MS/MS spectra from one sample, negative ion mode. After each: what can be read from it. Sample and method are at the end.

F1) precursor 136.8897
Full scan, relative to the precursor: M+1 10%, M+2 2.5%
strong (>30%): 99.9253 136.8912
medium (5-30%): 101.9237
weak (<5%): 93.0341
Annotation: Reads as inorganic or metal-containing ion. Estimated probability 0.80. RT 6.2 min. CE 35.

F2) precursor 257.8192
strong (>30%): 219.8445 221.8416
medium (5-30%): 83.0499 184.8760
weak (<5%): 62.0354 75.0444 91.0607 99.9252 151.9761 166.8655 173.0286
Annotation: Reads as inorganic or metal-containing ion. Estimated probability 0.80. RT 6.2 min. CE 35.

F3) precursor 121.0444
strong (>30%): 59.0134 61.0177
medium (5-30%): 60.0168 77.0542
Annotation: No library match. No formula scored well. The spectrum may be mixed. RT 6.2 min. CE 35.

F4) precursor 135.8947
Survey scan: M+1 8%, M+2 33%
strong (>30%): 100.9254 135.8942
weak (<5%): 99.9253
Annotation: Reads as inorganic or metal-containing ion. Estimated probability 0.80. RT 6.2 min. CE 35.

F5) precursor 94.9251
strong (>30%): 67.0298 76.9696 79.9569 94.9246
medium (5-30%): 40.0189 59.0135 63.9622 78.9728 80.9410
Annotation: Reads as inorganic or metal-containing ion. Estimated probability 0.80. RT 6.2 min. CE 35.

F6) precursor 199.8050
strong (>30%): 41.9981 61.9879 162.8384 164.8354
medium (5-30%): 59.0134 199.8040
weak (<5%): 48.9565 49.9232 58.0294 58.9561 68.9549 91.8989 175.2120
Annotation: Reads as inorganic or metal-containing ion. Estimated probability 0.80. RT 6.3 min. CE 35.

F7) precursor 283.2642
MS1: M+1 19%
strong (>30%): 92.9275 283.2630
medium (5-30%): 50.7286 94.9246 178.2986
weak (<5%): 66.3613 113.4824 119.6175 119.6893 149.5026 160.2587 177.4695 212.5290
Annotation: Ion formula probably C18H35O2-. RT 6.3 min. CE 35.

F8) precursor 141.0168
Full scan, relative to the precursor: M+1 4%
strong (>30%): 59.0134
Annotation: Ion formula probably C4H6NaO4-. Another ion of the same compound would help confirm this. Estimated probability 0.78. RT 6.3 min. CE 35.
Annotated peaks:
  59.0134: C2H3O2- (C2H3NaO2 lost)

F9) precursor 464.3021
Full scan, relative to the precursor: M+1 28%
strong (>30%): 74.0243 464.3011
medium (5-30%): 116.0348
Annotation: Likely glycocholic acid, CC(CCC(=O)NCC(=O)O)C1CCC2C3C(O)CC4CC(O)CCC4(C)C3CC(O)C12C or a close isomer (C26H43NO6, [M-H]-). Likely class: Steroids and steroid derivatives. Estimated probability 0.79. RT 6.3 min. CE 35.
Annotated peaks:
  74.0243: C2H4NO2-
  116.0348: C4H6NO3-
  464.3011: precursor
Possible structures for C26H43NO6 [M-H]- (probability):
  0.10 glycohyocholic acid, CC(CCC(=O)NCC(=O)O)C1CCC2C3C(O)C(O)C4CC(O)CCC4(C)C3CCC12C
  0.09 CC(CCC(=O)NCC(=O)O)C1CCC2C3CC(O)C4CC(O)CCC4(C)C3CC(O)C12C
  0.07 glycocholic acid, CC(CCC(=O)NCC(=O)O)C1CCC2C3C(O)CC4CC(O)CCC4(C)C3CC(O)C12C
  0.05 CC(CCC(=O)NCC(=O)O)C1CCC2C3(O)CCC4CC(O)CCC4(C)C3CC(O)C12C
  0.69 not listed

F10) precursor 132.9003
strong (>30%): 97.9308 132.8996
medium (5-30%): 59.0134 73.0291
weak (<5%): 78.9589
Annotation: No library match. No formula scored well. RT 6.3 min. CE 35.

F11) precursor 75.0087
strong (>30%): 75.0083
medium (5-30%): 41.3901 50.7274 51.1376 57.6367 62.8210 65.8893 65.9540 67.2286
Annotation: Ion formula probably C2H3O3-. This scan alone may not settle the call. RT 6.3 min. CE 35.

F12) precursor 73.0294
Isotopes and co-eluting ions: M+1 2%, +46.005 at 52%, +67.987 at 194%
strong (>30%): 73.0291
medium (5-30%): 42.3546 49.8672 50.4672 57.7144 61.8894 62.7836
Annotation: Ion formula probably C3H5O2-. This scan alone may not settle the call. RT 6.3 min. CE 35.

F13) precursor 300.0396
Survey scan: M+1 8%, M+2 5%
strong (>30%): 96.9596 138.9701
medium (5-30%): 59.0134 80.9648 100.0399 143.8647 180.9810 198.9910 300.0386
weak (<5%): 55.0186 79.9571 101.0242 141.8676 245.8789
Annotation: [M-H]- of C8H15NO9S; best candidate, uncertain: N-Acetylglucosamine 6-sulfate, CC(=O)NC1C(O)OC(COS(=O)(=O)O)C(O)C1O. Likely class: Organooxygen compounds. Estimated probability 0.68. RT 6.3 min. CE 35.
Annotated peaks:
  59.0134: C2H3O2-
  80.9648: HO3S-
  96.9596: HO4S-
  100.0399: C4H6NO2-
  138.9701: C2H3O5S-
  180.9810: C4H5O6S-
  198.9910: C4H7O7S-
  300.0386: precursor
Possible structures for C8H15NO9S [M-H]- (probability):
  0.68 N-Acetylglucosamine 6-sulfate, CC(=O)NC1C(O)OC(COS(=O)(=O)O)C(O)C1O
  0.03 N-Acetylgalactosamine 6-sulfate, CC(=O)NC(C=O)C(O)C(O)C(O)COS(=O)(=O)O
  0.29 not listed

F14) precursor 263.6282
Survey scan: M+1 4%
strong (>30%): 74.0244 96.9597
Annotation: Reads as multiply charged ion. Another ion of the same compound would help confirm this. Estimated probability 0.90. RT 6.3 min. CE 35.

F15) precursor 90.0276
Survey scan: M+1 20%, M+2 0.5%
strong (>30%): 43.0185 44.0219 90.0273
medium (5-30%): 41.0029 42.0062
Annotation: The ion is C3H5O3-. The selected precursor is its M+1 isotope peak. RT 6.3 min. CE 35.

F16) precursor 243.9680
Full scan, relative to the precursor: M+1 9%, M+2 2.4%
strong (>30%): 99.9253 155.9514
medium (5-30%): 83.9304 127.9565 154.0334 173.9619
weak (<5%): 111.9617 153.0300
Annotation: Reads as inorganic or metal-containing ion. Estimated probability 0.80. RT 6.3 min. CE 35.

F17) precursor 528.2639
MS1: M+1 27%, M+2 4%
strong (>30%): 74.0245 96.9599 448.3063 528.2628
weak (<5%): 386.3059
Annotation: Tentatively CC(CCC(=O)NCC(=O)O)C1CCC2C3C(O)CC4CC(OS(=O)(=O)O)CCC4(C)C3CCC12C or a related isomer (C26H43NO8S, [M-H]-). Likely class: Steroids and steroid derivatives. Estimated probability 0.51. RT 6.3 min. CE 35.
Annotated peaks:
  74.0245: C2H4NO2-
  96.9599: HO4S-
  528.2628: precursor
Possible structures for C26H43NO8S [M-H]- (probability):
  0.15 CC(CCC(=O)NCC(=O)O)C1CCC2C3C(O)CC4CC(OS(=O)(=O)O)CCC4(C)C3CCC12C
  0.12 glycochenodeoxycholic acid 7-sulfate, CC(CCC(=O)NCC(=O)O)C1CCC2C3C(OS(=O)(=O)O)CC4CC(O)CCC4(C)C3CCC12C
  0.05 glycodeoxycholic acid 3-sulfate, CC(CCC(=O)NCC(=O)O)C1CCC2C3CCC4CC(OS(=O)(=O)O)CCC4(C)C3CC(O)C12C
  0.68 not listed

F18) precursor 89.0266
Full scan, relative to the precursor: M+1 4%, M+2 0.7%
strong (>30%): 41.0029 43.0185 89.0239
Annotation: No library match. No formula scored well. RT 6.4 min. CE 35.

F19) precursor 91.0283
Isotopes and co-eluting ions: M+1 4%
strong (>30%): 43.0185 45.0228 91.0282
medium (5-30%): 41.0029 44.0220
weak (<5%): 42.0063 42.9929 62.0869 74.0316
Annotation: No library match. No formula scored well. Precursor loses CH2O2 to 45.0228. By mass alone: 43.0185 C2H3O-. RT 6.4 min. CE 35.

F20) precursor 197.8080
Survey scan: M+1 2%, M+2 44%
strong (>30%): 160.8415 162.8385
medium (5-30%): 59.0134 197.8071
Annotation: Reads as inorganic or metal-containing ion. Estimated probability 0.80. RT 6.4 min. CE 35.

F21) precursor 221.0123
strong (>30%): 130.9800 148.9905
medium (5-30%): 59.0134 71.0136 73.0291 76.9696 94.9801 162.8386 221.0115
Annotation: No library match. Candidate ion formulas, none certain: C7H9O6S- 0.78. The first would be C7H10O6S as [M-H]-. If C7H9O6S-: peaks explained: 148.9905 C4H5O4S-, 130.9800 C4H3O3S-, 94.9801 CH3O3S-, 76.9696 CHO2S-, 73.0291 C3H5O2-, 71.0136 C3H3O2-, 59.0134 C2H3O2-. RT 6.4 min. CE 35.

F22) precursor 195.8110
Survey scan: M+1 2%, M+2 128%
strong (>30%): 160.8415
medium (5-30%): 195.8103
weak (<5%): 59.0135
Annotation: Reads as inorganic or metal-containing ion. This scan alone may not settle the call. Estimated probability 0.70. RT 6.4 min. CE 35.

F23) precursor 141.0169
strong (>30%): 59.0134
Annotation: The ion is C4H6NaO4-. Another ion of the same compound would help confirm this. Estimated probability 0.91. RT 6.4 min. CE 35.
Annotated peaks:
  59.0134: C2H3O2- (C2H3NaO2 lost)

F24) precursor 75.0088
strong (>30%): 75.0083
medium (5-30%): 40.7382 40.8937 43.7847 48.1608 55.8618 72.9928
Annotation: The ion is C2H3O3-. This scan alone may not settle the call. RT 6.4 min. CE 35.

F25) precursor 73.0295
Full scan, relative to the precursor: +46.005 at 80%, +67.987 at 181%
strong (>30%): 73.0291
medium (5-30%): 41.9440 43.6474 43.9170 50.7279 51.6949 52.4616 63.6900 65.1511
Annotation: The ion is C3H5O2-. This scan alone may not settle the call. RT 6.4 min. CE 35.

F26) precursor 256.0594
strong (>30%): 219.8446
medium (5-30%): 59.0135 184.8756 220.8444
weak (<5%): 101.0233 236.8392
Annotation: Reads as inorganic or metal-containing ion. Estimated probability 0.80. The spectrum may be mixed. RT 6.4 min. CE 35.

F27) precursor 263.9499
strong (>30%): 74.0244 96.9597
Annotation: Reads as inorganic or metal-containing ion. This scan alone may not settle the call. Estimated probability 0.78. The spectrum may be mixed. RT 6.4 min. CE 35.

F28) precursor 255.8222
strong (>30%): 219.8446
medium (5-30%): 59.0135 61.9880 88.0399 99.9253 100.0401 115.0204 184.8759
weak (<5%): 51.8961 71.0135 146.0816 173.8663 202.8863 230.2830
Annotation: Reads as inorganic or metal-containing ion. This scan alone may not settle the call. Estimated probability 0.78. The spectrum may be mixed. RT 6.5 min. CE 35.

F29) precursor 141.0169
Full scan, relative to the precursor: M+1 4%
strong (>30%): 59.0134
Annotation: The ion is C4H6NaO4-. Another ion of the same compound would help confirm this. Estimated probability 0.93. RT 6.5 min. CE 35.
Annotated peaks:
  59.0134: C2H3O2- (C2H3NaO2 lost)

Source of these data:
Source: Homo sapiens
Instrument: Thermo Orbitrap Fusion Lumos Tribrid
Preparation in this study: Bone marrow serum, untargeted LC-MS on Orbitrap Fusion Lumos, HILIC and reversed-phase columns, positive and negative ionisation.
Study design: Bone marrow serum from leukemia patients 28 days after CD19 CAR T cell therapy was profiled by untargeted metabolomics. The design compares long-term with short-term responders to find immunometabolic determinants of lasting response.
Method: HILIC negative
Time: day 28 after CAR T infusion
Clinical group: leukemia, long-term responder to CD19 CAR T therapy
Treatment: CD19 CAR T cell therapy
Material: bone marrow serum
Title: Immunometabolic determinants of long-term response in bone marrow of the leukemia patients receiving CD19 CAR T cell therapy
